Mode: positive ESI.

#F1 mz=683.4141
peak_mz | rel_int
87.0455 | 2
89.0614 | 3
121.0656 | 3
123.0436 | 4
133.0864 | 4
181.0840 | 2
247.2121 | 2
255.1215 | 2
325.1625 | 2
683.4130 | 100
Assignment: Not annotated. RT 413 s.

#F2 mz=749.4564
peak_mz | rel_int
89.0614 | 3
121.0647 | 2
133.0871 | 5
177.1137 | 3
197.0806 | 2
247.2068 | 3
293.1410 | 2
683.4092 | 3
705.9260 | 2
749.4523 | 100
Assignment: Ion formula probably C34H69O17+. A better scan would help confirm this. Estimated probability 0.70. RT 412 s.
Peaks: 749.4523 = C34H69O17+ (precursor); 247.2068 = C17H27O+; 177.1137 = C8H17O4+; 133.0871 = C6H13O3+
Candidates for C34H70O18 [M+H-H2O]+, with the chance of each: HO-PEG17-OH, OCCOCCOCCOCCOCCOCCOCCOCCOCCOCCOCCOCCOCCOCCOCCOCCOCCO, p=0.30; something else, p=0.70

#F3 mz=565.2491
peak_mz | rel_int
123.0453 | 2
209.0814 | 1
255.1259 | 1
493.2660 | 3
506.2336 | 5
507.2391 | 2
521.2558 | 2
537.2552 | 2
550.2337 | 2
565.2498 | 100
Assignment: Ion formula probably C33H33N4O5+. A better scan would help confirm this. Estimated probability 0.70. RT 416 s.
Peaks: 565.2498 = C33H33N4O5+ (precursor); 521.2558 = C32H33N4O3+ loss of CO2
Candidates for C33H32N4O5 [M+H]+, with the chance of each: C=CC1=C(C)c2nc1cc1[nH]c(cc3nc(cc4[nH]c([o+]2)c(C=C)c4C)C(C)=C3CCC(=O)O)c(CCC(=O)[O-])c1C, p=0.10; C=Cc1c(C)c2cc3nc(c4c5nc(cc6[nH]c(cc1[nH]2)c(C)c6CC)C(C)=C5C(=O)OC(=O)C4)C(CCC(=O)O)C3, p=0.08; something else, p=0.82

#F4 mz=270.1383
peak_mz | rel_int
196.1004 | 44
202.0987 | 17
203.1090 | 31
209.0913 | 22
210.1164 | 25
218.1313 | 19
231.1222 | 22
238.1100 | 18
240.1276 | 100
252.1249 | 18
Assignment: Precursor loses CH2O to 240.1276, C2H4O2 to 210.1164. RT 471 s.

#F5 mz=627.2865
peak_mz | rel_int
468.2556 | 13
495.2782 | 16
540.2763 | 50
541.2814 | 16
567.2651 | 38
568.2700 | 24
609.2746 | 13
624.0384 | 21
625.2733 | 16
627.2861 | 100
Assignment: Ion formula probably C35H39N4O7+. A better scan would help confirm this. Estimated probability 0.68. RT 472 s.
Peaks: 627.2861 = C35H39N4O7+ (precursor); 609.2746 = C35H37N4O6+ loss of H2O; 567.2651 = C33H35N4O5+ loss of C2H4O2; 540.2763 = C34H38NO5+ loss of CHN3O2; 468.2556 = C31H34NO3+
Candidates for C35H38N4O7 [M+H]+, with the chance of each: CCC1c2cc3[nH]c4c(c3C)C(=O)C(O)(C(=O)OC)c4c3nc(cc4[nH]c(cc(n2)C1C)c(C(C)=O)c4C)C(C)C3CCC(=O)O, p=0.25; something else, p=0.75

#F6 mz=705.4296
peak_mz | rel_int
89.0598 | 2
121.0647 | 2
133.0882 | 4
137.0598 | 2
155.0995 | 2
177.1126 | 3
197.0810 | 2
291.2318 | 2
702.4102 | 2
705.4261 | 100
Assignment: Ion formula probably C32H65O16+. A better scan would help confirm this. Estimated probability 0.71. RT 412 s.
Peaks: 705.4261 = C32H65O16+ (precursor); 291.2318 = C19H31O2+; 177.1126 = C8H17O4+; 89.0598 = C4H9O2+
Candidates for C32H66O17 [M+H-H2O]+, with the chance of each: HO-PEG16-OH, OCCOCCOCCOCCOCCOCCOCCOCCOCCOCCOCCOCCOCCOCCOCCOCCO, p=0.30; something else, p=0.70

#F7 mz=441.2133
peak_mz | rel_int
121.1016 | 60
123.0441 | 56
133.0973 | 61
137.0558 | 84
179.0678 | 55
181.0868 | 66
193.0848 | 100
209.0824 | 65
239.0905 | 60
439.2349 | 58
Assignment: Ion formula probably C20H34NaO9+. A better scan would help confirm this. Estimated probability 0.67. RT 447 s.
Peaks: 121.1016 = C9H13+

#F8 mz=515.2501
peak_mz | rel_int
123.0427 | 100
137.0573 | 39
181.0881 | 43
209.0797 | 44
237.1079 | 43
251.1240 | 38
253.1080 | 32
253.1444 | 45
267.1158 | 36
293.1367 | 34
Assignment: Ion formula probably C23H40NaO11+. A better scan would help confirm this. Estimated probability 0.68. RT 427 s.
Peaks: 293.1367 = C14H22NaO5+; 253.1080 = C13H17O5+; 251.1240 = C12H20NaO4+

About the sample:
Species: Ceratotherium simum simum
Mass spectrometer: maXis
Preparation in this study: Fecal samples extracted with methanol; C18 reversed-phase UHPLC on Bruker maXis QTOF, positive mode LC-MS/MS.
Material: feces
Method: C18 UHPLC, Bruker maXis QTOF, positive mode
Extract: methanol
Project: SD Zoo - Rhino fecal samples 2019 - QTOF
